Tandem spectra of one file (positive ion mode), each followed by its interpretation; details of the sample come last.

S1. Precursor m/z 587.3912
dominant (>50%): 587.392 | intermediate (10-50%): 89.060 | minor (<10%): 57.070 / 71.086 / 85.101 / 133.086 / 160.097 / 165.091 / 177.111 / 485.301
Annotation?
By mass alone: 160.097 C7H14NO3+, 89.060 C4H9O2+, 85.101 C6H13+, 71.086 C5H11+, 57.070 C4H9+. Tentative formulas, best first: C33H56NaO7+ (96% of fragment height); C30H55N2O9+ (100% of fragment height). RT 8.7 min.

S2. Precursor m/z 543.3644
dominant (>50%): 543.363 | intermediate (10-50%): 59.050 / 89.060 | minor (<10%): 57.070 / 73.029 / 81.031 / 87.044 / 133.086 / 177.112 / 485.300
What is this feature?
By mass alone: 89.060 C4H9O2+, 87.044 C4H7O2+, 73.029 C3H5O2+, 59.050 C3H7O+, 57.070 C4H9+. Tentative formulas, best first: C28H51N2O8+ (85% of fragment height). RT 8.7 min.

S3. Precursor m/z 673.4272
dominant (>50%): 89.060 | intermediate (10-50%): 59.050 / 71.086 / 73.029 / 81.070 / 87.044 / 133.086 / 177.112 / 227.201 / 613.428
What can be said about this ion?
Likely formula C34H66O10 ([M+K]+, ion C34H66KO10+). Another ion of the same compound would help confirm this. RT 8.7 min.
Assigned peaks: 59.050: C3H7O+; 71.086: C5H11+; 73.029: C3H5O2+; 81.070: C6H9+; 87.044: C4H7O2+; 227.201: C14H27O2+

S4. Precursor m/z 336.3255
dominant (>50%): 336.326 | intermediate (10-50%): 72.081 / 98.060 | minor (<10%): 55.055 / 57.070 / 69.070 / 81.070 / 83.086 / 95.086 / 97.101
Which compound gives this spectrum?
Likely formula C22H41NO ([M+H]+, ion C22H42NO+). Class: Pyrrolidines. RT 8.7 min.
Assigned peaks: 55.055: C4H7+; 57.070: C4H9+; 69.070: C5H9+; 72.081: C4H10N+; 81.070: C6H9+; 83.086: C6H11+; 95.086: C7H11+; 97.101: C7H13+; 98.060: C5H8NO+; 336.326: precursor

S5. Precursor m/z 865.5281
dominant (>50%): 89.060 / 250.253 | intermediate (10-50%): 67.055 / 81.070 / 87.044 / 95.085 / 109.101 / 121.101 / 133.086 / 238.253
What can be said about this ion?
By mass alone: 121.101 C9H13+, 109.101 C8H13+, 95.085 C7H11+, 89.060 C4H9O2+, 87.044 C4H7O2+, 81.070 C6H9+, 67.055 C5H7+. RT 8.7 min.

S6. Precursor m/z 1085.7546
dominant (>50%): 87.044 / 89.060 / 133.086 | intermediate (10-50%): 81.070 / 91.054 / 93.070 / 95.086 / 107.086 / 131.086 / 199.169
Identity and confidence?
Tentatively CCCCCCCCCCCCCCCCCCOCCOCCOCCOCCOCCOCCOCCOCCOCCOCCOCCOCCOCCOCCOCCOCCOCCOCCO or a related isomer (C54H110O19, [M+Na]+). Class: Organooxygen compounds. Another ion of the same compound would help confirm this. RT 8.7 min.
Assigned peaks: 81.070: C6H9+; 87.044: C4H7O2+; 89.060: C4H9O2+; 91.054: C7H7+; 93.070: C7H9+; 95.086: C7H11+; 107.086: C8H11+; 131.086: C10H11+; 199.169: C12H23O2+

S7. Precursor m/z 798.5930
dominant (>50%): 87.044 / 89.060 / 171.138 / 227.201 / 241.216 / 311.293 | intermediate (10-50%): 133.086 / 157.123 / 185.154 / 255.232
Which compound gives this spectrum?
Tentative composition C41H84NO13+. Another ion of the same compound would help confirm this. RT 8.8 min.
Assigned peaks: 87.044: C4H7O2+; 89.060: C4H9O2+; 157.123: C9H17O2+; 171.138: C10H19O2+; 185.154: C11H21O2+; 227.201: C14H27O2+; 241.216: C15H29O2+; 255.232: C16H31O2+; 311.293: C20H39O2+

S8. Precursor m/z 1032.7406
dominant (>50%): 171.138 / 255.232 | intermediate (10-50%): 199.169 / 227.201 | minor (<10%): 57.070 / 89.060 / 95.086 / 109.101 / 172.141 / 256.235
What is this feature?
By mass alone: 89.060 C4H9O2+, 57.070 C4H9+. RT 8.8 min.

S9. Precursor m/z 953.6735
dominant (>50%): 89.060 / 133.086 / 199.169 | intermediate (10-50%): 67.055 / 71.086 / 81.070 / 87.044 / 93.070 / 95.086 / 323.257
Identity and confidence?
Likely formula C48H98O16 ([M+Na]+, ion C48H98NaO16+). Another ion of the same compound would help confirm this. RT 8.8 min.
Assigned peaks: 67.055: C5H7+; 71.086: C5H11+; 81.070: C6H9+; 87.044: C4H7O2+; 89.060: C4H9O2+; 93.070: C7H9+; 95.086: C7H11+; 199.169: C12H23O2+

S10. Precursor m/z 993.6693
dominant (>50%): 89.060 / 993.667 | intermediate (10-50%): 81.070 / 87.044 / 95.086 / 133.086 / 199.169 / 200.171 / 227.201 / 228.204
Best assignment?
Likely formula C50H98O17 ([M+Na]+, ion C50H98NaO17+). Another ion of the same compound would help confirm this. RT 8.8 min.
Assigned peaks: 81.070: C6H9+; 87.044: C4H7O2+; 89.060: C4H9O2+; 95.086: C7H11+; 199.169: C12H23O2+; 227.201: C14H27O2+; 993.667: precursor

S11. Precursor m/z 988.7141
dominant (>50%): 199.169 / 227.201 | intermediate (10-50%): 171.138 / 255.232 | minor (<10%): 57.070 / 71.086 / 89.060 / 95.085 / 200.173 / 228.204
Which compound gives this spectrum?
Likely formula C50H98O17 ([M+NH4]+, ion C50H102NO17+). RT 8.8 min.
Structure candidates for C50H98O17 [M+NH4]+, most likely first: CCCCCCCCCCCC(=O)OCCOCCOCCOCCOCCOCCOCCOCCOCCOCCOCCOCCOCCOCCOC(=O)CCCCCCCCC (in silico) (0.16); other (0.84)
Assigned peaks: 89.060: C4H9O2+; 171.138: C10H19O2+; 199.169: C12H23O2+; 227.201: C14H27O2+; 255.232: C16H31O2+

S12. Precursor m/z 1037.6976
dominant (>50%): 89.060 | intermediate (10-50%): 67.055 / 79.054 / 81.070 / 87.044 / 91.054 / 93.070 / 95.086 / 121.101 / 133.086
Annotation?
By mass alone: 121.101 C9H13+, 95.086 C7H11+, 93.070 C7H9+, 91.054 C7H7+, 89.060 C4H9O2+, 87.044 C4H7O2+, 81.070 C6H9+, 79.054 C6H7+, 67.055 C5H7+. RT 8.8 min.

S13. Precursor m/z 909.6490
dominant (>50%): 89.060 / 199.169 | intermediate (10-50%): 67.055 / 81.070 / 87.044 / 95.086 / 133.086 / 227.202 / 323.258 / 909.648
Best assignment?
Likely formula C46H94O15 ([M+Na]+, ion C46H94NaO15+). Class: Organooxygen compounds. Another ion of the same compound would help confirm this. RT 8.8 min.
Assigned peaks: 67.055: C5H7+; 81.070: C6H9+; 87.044: C4H7O2+; 89.060: C4H9O2+; 95.086: C7H11+; 199.169: C12H23O2+; 227.202: C14H27O2+; 323.258: C20H35O3+; 909.648: precursor

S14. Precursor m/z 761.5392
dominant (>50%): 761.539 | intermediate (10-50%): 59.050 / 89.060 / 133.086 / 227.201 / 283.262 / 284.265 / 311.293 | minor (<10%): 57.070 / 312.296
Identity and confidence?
By mass alone: 89.060 C4H9O2+, 59.050 C3H7O+, 57.070 C4H9+. RT 8.8 min.

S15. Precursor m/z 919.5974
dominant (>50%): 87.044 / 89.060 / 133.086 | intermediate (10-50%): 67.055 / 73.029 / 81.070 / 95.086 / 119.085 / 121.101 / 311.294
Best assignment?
By mass alone: 121.101 C9H13+, 119.085 C9H11+, 95.086 C7H11+, 89.060 C4H9O2+, 87.044 C4H7O2+, 81.070 C6H9+, 73.029 C3H5O2+, 67.055 C5H7+. RT 8.8 min.

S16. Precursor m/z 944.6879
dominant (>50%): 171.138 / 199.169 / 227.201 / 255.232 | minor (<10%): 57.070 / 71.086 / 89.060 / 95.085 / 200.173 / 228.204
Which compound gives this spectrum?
Likely formula C48H94O16 ([M+NH4]+, ion C48H98NO16+). Class: Glycerolipids. RT 8.8 min.
Structure candidates for C48H94O16 [M+NH4]+, most likely first: CCCCCCCCCCCCCC(=O)OCCOCCOCCOCCOCCOCCOCCOCCOCCOCCOCCOCCOCCOC(=O)CCCCCCC (in silico) (0.11); CCCCCCCCCCCC(=O)OCCOCCOCCOCCOCCOCCOCCOCCOCCOCCOCCOCCOCCOC(=O)CCCCCCCCC (in silico) (0.10); other (0.79)
Assigned peaks: 57.070: C4H9+; 89.060: C4H9O2+; 171.138: C10H19O2+; 199.169: C12H23O2+; 227.201: C14H27O2+; 255.232: C16H31O2+

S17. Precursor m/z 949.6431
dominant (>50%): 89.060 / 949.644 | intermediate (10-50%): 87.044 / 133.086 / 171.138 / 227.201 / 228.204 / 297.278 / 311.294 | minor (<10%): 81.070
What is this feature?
Likely formula C48H94O16 ([M+Na]+, ion C48H94NaO16+). Another ion of the same compound would help confirm this. RT 8.9 min.
Assigned peaks: 81.070: C6H9+; 87.044: C4H7O2+; 89.060: C4H9O2+; 171.138: C10H19O2+; 227.201: C14H27O2+; 297.278: C19H37O2+; 311.294: C20H39O2+; 949.644: precursor

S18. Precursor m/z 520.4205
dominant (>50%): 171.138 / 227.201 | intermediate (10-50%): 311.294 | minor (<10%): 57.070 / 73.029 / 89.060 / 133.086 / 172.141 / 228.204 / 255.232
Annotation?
Tentatively CCCCCCCCCCCC(=O)OCCOCCOCCOCCOC(=O)CCCCCCC or a related isomer (C28H54O7, [M+NH4]+). RT 8.9 min.
Structure candidates for C28H54O7 [M+NH4]+, most likely first: CCCCCCCCCCCC(=O)OCCOCCOCCOCCOC(=O)CCCCCCC (0.35); CCCCCCCCCCCC(=O)OCCOCCOCCOCCOC(=O)C(CC)CCCC (0.24); other (0.41)
Assigned peaks: 57.070: C4H9+; 171.138: C10H19O2+; 227.201: C14H27O2+; 311.294: C20H39O2+

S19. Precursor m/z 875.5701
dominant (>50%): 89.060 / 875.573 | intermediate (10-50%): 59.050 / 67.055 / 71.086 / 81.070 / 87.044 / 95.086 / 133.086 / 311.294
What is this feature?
By mass alone: 95.086 C7H11+, 89.060 C4H9O2+, 87.044 C4H7O2+, 81.070 C6H9+, 71.086 C5H11+, 67.055 C5H7+, 59.050 C3H7O+. RT 8.9 min.

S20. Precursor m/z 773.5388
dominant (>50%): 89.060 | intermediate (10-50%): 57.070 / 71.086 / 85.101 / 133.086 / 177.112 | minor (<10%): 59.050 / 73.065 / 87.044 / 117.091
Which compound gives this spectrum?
Likely formula C40H78O12 ([M+Na]+, ion C40H78NaO12+). Another ion of the same compound would help confirm this. RT 8.9 min.
Assigned peaks: 57.070: C4H9+; 59.050: C3H7O+; 71.086: C5H11+; 73.065: C4H9O+; 85.101: C6H13+; 87.044: C4H7O2+; 89.060: C4H9O2+; 117.091: C6H13O2+; 177.112: C8H17O4+

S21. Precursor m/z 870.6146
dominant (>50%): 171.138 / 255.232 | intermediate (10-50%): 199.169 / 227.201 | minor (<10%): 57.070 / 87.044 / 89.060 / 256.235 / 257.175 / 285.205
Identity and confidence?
By mass alone: 89.060 C4H9O2+, 57.070 C4H9+. RT 8.9 min.

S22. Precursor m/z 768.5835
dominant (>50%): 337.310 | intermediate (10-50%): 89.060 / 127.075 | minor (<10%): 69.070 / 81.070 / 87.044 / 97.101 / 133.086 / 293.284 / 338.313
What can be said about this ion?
Tentatively CCCCCCCCCCCC(=O)OCCOCCOCCOCCOCCOCCOCCOCCOCCOC(=O)CCCCCCCCC or a related isomer (C40H78O12, [M+NH4]+). Class: Glycerolipids. A better scan would help confirm this. RT 8.9 min.
Structure candidates for C40H78O12 [M+NH4]+, most likely first: CCCCCCCCCCCC(=O)OCCOCCOCCOCCOCCOCCOCCOCCOCCOC(=O)CCCCCCCCC (0.36); CCCCCCCCCCCCCC(=O)OCCOCCOCCOCCOCCOCCOCCOCCOCCOC(=O)CCCCCCC (in silico) (0.07); other (0.57)
Assigned peaks: 89.060: C4H9O2+; 127.075: C7H11O2+; 293.284: C20H37O+; 337.310: C22H41O2+

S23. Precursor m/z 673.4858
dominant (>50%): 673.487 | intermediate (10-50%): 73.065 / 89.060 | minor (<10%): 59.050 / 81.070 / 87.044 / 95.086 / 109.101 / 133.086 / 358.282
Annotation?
Tentatively CCCCCCCCCCCCCCCCCC(=O)OCCOCCOCCOCCOCCOCCOCCOCCOC or a related isomer (C35H70O10, [M+Na]+). Another ion of the same compound would help confirm this. RT 8.9 min.
Assigned peaks: 59.050: C3H7O+; 73.065: C4H9O+; 81.070: C6H9+; 87.044: C4H7O2+; 95.086: C7H11+; 109.101: C8H13+; 673.487: precursor

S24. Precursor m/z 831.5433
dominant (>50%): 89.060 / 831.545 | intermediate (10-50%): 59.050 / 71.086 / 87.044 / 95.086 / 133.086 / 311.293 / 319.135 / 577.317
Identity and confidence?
By mass alone: 95.086 C7H11+, 89.060 C4H9O2+, 87.044 C4H7O2+, 71.086 C5H11+, 59.050 C3H7O+. RT 8.9 min.

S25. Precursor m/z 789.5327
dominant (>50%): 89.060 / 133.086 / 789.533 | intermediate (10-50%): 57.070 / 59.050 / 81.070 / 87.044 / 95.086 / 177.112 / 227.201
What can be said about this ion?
By mass alone: 95.086 C7H11+, 89.060 C4H9O2+, 87.044 C4H7O2+, 81.070 C6H9+, 59.050 C3H7O+, 57.070 C4H9+. RT 8.9 min.

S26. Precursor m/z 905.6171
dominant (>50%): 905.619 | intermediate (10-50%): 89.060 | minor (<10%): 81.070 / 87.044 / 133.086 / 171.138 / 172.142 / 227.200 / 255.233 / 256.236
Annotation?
Likely formula C46H90O15 ([M+Na]+, ion C46H90NaO15+). Another ion of the same compound would help confirm this. RT 8.9 min.
Assigned peaks: 81.070: C6H9+; 87.044: C4H7O2+; 89.060: C4H9O2+; 171.138: C10H19O2+; 227.200: C14H27O2+; 255.233: C16H31O2+; 905.619: precursor

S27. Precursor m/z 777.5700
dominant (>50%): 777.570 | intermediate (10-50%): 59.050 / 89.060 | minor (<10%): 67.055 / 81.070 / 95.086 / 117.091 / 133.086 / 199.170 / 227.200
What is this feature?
Tentatively CCCCCCCCCCCCCCCCCCOCCOCCOCCOCCOCCOCCOCCOCCOCCOCCOCCO or a related isomer (C40H82O12, [M+Na]+). Another ion of the same compound would help confirm this. RT 8.9 min.
Assigned peaks: 59.050: C3H7O+; 67.055: C5H7+; 81.070: C6H9+; 89.060: C4H9O2+; 95.086: C7H11+; 117.091: C6H13O2+; 199.170: C12H23O2+; 227.200: C14H27O2+; 777.570: precursor

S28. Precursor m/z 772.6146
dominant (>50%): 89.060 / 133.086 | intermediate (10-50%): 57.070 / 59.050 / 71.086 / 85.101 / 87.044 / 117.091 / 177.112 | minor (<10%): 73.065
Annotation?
Tentatively CCCCCCCCCCCCCCCCCCOCCOCCOCCOCCOCCOCCOCCOCCOCCOCCOCCO or a related isomer (C40H82O12, [M+NH4]+). RT 8.9 min.
Structure candidates for C40H82O12 [M+NH4]+, most likely first: CCCCCCCCCCCCCCCCCCOCCOCCOCCOCCOCCOCCOCCOCCOCCOCCOCCO (0.57); other (0.43)
Assigned peaks: 57.070: C4H9+; 59.050: C3H7O+; 71.086: C5H11+; 73.065: C4H9O+; 85.101: C6H13+; 87.044: C4H7O2+; 89.060: C4H9O2+; 117.091: C6H13O2+; 177.112: C8H17O4+

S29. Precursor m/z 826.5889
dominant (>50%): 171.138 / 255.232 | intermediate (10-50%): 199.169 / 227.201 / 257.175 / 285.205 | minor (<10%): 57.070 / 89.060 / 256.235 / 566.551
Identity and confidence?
By mass alone: 89.060 C4H9O2+, 57.070 C4H9+. RT 8.9 min.

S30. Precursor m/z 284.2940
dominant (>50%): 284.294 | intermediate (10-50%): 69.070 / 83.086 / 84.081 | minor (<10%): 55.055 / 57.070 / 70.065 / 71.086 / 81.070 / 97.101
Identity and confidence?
Likely formula C18H37NO ([M+H]+, ion C18H38NO+). RT 8.9 min.
Structure candidates for C18H37NO [M+H]+, most likely first: N-octadecylidenehydroxylamine, CCCCCCCCCCCCCCCCCC=NO (0.18); other (0.82)
Assigned peaks: 55.055: C4H7+; 57.070: C4H9+; 69.070: C5H9+; 70.065: C4H8N+; 71.086: C5H11+; 81.070: C6H9+; 83.086: C6H11+; 84.081: C5H10N+; 97.101: C7H13+; 284.294: precursor

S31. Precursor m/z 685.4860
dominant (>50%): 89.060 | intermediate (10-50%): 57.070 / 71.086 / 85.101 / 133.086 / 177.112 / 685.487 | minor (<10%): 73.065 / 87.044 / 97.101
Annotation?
Tentative composition C36H70NaO10+. Another ion of the same compound would help confirm this. RT 8.9 min.
Assigned peaks: 57.070: C4H9+; 71.086: C5H11+; 73.065: C4H9O+; 85.101: C6H13+; 87.044: C4H7O2+; 97.101: C7H13+; 685.487: precursor

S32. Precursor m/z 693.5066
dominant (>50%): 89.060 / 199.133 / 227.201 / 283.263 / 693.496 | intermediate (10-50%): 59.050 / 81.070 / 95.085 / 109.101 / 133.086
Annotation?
Tentatively cholic acid-C18:2, CCCCCC=CCC=CCCCCCCCC(=O)OC1CCC2(C)C(C1)CC(O)C1C2CC(O)C2(C)C(C(C)CCC(=O)O)CCC12 or a related isomer (C42H70O6, [M+Na]+). A better scan would help confirm this. RT 8.9 min.
Structure candidates for C42H70O6 [M+Na]+, most likely first: cholic acid-C18:2, CCCCCC=CCC=CCCCCCCCC(=O)OC1CCC2(C)C(C1)CC(O)C1C2CC(O)C2(C)C(C(C)CCC(=O)O)CCC12 (0.35); other (0.65)
Assigned peaks: 59.050: C3H7O+; 81.070: C6H9+; 95.085: C7H11+; 109.101: C8H13+; 199.133: C11H19O3+; 227.201: C14H27O2+; 283.263: C18H35O2+

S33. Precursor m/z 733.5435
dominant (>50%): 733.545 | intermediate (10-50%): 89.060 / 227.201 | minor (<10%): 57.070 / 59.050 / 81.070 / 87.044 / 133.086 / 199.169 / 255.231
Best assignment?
Tentatively CCCCCCCCCCCCCCCCCCOCCOCCOCCOCCOCCOCCOCCOCCOCCOCCO or a related isomer (C38H78O11, [M+Na]+). Class: Organooxygen compounds. Another ion of the same compound would help confirm this. RT 8.9 min.
Assigned peaks: 57.070: C4H9+; 59.050: C3H7O+; 81.070: C6H9+; 87.044: C4H7O2+; 199.169: C12H23O2+; 227.201: C14H27O2+; 255.231: C16H31O2+; 733.545: precursor

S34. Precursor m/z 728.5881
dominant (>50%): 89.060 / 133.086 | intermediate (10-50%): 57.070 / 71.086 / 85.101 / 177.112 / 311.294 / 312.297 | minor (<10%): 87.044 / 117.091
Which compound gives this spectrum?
Tentatively CCCCCCCCCCCCCCCCCCOCCOCCOCCOCCOCCOCCOCCOCCOCCOCCO or a related isomer (C38H78O11, [M+NH4]+). Class: Organooxygen compounds. RT 8.9 min.
Structure candidates for C38H78O11 [M+NH4]+, most likely first: CCCCCCCCCCCCCCCCCCOCCOCCOCCOCCOCCOCCOCCOCCOCCOCCO (0.68); other (0.32)
Assigned peaks: 57.070: C4H9+; 71.086: C5H11+; 85.101: C6H13+; 87.044: C4H7O2+; 117.091: C6H13O2+; 311.294: C20H39O2+

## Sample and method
Organism: Homo sapiens
Acquired on: Q Exactive
Study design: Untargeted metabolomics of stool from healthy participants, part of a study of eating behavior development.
Method: C18 RP-UHPLC, Q Exactive, positive mode
Material: stool
Extract: ethanol-water (9:1)
Clinical group: healthy
Data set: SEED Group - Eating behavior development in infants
Keywords: Metabolomics
Accession: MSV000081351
